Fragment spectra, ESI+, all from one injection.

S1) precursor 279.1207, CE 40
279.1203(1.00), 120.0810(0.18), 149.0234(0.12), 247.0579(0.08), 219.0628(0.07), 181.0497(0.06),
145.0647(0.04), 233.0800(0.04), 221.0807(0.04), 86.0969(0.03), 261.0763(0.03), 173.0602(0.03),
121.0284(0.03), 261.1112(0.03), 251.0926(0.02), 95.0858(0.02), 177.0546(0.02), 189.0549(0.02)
Low-mass fragments fit 120.0810 C8H10N+, 95.0858 C7H11+, 86.0969 C5H12N+. No confident formula. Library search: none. The spectrum may be mixed. RT = 5.4 min

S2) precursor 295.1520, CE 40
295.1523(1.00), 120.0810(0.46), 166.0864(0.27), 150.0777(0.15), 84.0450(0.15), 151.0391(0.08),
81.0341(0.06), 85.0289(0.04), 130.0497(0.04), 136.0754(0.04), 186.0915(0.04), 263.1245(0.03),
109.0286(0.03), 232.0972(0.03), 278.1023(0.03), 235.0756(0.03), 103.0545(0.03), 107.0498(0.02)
Low-mass fragments fit 130.0497 C5H8NO3+, 120.0810 C8H10N+, 103.0545 C8H7+, 85.0289 C4H5O2+, 84.0450 C4H6NO+, 81.0341 C5H5O+. No confident formula. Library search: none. The spectrum may be mixed. RT = 5.4 min

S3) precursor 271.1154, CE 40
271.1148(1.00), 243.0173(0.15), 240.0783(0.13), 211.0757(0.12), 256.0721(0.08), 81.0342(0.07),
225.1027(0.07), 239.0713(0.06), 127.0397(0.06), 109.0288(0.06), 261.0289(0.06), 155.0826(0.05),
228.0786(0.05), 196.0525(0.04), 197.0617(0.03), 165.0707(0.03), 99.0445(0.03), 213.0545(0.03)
Low-mass fragments fit 99.0445 C5H7O2+, 81.0342 C5H5O+. No confident formula. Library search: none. The spectrum may be mixed. RT = 5.4 min

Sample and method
Organism: Triticum aestivum
Acquired on: Thermo Q Exactive HF-X Orbitrap
Run details: strain: Zhengmai 7698; method: positive polarity, C18; material: grain; extract: 80% methanol; sample source: wheat grains; chromatography: Reversed phase; Thermo Hypersil GOLD C18 (100 x 2.1mm, 1.9um)
Data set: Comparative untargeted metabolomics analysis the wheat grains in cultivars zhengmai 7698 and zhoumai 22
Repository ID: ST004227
